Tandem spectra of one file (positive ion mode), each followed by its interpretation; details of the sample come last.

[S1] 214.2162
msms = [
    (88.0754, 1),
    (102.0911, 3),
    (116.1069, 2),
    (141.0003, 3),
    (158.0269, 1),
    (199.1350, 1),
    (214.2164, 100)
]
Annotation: Likely formula C13H27NO ([M+H]+, ion C13H28NO+). Observed at 18.3 min.
Fragment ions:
- 214.2164 C13H28NO+ precursor
- 116.1069 C6H14NO+ (C7H14 lost)
- 102.0911 C5H12NO+
- 88.0754 C4H10NO+
Ranked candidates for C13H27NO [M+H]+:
- N-methyldodecanamide, CCCCCCCCCCCC(=O)NC 7%
- Tridecanamide, CCCCCCCCCCCCC(N)=O 6%
- none of these 87%

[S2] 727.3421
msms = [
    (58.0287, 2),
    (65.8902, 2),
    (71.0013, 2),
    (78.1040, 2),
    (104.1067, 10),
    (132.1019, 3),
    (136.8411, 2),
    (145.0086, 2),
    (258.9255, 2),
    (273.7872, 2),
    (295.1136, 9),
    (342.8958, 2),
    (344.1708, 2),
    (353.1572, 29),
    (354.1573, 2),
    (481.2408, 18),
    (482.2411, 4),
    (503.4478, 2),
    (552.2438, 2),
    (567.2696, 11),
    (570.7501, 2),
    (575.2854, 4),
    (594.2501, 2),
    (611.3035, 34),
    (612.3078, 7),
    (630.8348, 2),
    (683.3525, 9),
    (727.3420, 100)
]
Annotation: Losses from the precursor: CO2 to 683.3525. Small ions: 132.1019 C6H14NO2+, 104.1067 C5H14NO+. Possible markers: 104.1067 (choline). Observed at 18.4 min.

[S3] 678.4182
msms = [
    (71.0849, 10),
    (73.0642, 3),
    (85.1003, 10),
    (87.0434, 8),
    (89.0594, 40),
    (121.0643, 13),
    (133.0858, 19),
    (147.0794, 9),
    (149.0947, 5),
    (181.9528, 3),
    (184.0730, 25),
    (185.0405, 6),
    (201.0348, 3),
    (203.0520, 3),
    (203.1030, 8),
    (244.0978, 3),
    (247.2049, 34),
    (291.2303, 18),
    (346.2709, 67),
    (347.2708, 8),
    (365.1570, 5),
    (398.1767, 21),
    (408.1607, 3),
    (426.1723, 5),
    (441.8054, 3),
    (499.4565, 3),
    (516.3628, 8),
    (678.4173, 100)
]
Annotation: Small ions: 133.0858 C6H13O3+, 121.0643 C8H9O+, 89.0594 C4H9O2+. Possible markers: 133.0858 (polyethylene glycol unit), 89.0594 (polyethylene glycol unit). Observed at 19.3 min.

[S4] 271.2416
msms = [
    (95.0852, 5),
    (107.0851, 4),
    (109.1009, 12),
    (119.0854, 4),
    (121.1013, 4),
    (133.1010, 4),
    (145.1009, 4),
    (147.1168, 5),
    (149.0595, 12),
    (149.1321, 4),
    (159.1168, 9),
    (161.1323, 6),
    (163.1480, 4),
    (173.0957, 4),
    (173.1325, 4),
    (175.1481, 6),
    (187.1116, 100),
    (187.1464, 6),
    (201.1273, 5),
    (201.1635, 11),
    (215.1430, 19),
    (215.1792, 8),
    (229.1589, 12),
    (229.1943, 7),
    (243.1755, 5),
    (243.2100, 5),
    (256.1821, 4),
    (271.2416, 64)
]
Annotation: The ion is C20H31+. Observed at 20.0 min.

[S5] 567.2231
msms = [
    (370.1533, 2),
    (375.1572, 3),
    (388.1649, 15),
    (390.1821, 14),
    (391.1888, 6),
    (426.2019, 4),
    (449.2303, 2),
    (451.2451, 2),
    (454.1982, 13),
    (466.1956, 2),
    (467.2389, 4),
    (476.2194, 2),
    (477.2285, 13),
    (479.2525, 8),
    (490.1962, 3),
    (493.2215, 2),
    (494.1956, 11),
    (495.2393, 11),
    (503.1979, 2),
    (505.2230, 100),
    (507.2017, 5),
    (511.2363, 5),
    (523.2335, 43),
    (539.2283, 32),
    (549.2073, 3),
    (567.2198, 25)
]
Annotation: Likely formula C32H30N4O6 ([M+H]+, ion C32H31N4O6+). Observed at 20.7 min.
Fragment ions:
- 567.2198 C32H31N4O6+ precursor
- 539.2283 C31H31N4O5+ (CO lost)
- 523.2335 C31H31N4O4+ (CO2 lost)
- 507.2017 C30H27N4O4+ (C2H4O2 lost)
- 505.2230 C31H29N4O3+ (CH2O3 lost)
- 495.2393 C30H31N4O3+ (C2O3 lost)
- 494.1956 C31H28NO5+ (CH3N3O lost)
- 477.2285 C30H29N4O2+ (C2H2O4 lost)
- 454.1982 C27H26N4O3+•
- 391.1888 C25H27O4+
- 388.1649 C23H22N3O3+

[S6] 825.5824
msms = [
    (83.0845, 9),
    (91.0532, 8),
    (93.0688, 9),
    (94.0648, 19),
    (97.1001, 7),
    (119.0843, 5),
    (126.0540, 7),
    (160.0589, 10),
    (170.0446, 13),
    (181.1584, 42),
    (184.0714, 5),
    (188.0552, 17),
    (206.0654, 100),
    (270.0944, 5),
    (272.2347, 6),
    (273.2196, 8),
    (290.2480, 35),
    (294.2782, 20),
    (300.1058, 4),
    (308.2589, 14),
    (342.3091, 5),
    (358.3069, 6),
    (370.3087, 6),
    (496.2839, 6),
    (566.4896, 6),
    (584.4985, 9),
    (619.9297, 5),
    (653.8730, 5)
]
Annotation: Small ions: 170.0446 C7H8NO4+, 94.0648 C6H8N+. Observed at 21.3 min.

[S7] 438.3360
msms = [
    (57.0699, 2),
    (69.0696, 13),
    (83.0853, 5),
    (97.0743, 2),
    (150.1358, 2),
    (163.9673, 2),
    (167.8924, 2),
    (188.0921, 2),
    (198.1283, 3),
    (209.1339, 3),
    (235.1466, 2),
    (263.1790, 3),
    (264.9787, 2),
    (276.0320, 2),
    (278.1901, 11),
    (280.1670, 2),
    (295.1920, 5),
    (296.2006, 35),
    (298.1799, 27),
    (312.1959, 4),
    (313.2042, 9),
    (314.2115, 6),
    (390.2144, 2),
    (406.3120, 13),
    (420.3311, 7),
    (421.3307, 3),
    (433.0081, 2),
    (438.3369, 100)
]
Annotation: Tentative composition C29H44NO2+. This ion alone may not settle the call. Observed at 21.4 min.
Fragment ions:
- 438.3369 C29H44NO2+ precursor
- 314.2115 C20H28NO2+
- 312.1959 C20H26NO2+
- 298.1799 C19H24NO2+
- 296.2006 C20H26NO+
- 295.1920 C20H25NO+•
- 278.1901 C20H24N+
- 263.1790 C20H23+
- 198.1283 C14H16N+
- 83.0853 C6H11+
- 69.0696 C5H9+
- 57.0699 C4H9+

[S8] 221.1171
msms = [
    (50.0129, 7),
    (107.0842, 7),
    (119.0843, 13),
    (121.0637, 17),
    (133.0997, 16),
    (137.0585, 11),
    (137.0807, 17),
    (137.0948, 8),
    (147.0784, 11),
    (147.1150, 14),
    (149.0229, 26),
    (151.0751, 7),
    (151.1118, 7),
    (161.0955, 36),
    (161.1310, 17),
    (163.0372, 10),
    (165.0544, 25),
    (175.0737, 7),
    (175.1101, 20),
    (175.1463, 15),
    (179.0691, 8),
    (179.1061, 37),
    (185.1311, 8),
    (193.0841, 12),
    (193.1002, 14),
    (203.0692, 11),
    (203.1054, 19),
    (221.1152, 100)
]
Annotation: Ranked ion formulas (unconfirmed): C13H17O3+ 0.46. Losses from the precursor: H2O to 203.1054, C2H2O to 179.1061, C4H8 to 165.0544, C2H4O2 to 161.0955. Small ions: 151.1118 C10H15O+, 151.0751 C9H11O2+. Observed at 27.0 min.

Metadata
Source given for the study: environmental samples
Mass spectrometer: Q Exactive
Preparation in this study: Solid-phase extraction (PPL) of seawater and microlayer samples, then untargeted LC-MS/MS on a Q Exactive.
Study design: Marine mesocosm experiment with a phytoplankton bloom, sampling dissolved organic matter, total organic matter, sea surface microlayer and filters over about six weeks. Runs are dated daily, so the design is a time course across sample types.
Extract: solid-phase extraction (PPL)
Material: dissolved organic matter
Setting: seaspray mesocosm
Dataset: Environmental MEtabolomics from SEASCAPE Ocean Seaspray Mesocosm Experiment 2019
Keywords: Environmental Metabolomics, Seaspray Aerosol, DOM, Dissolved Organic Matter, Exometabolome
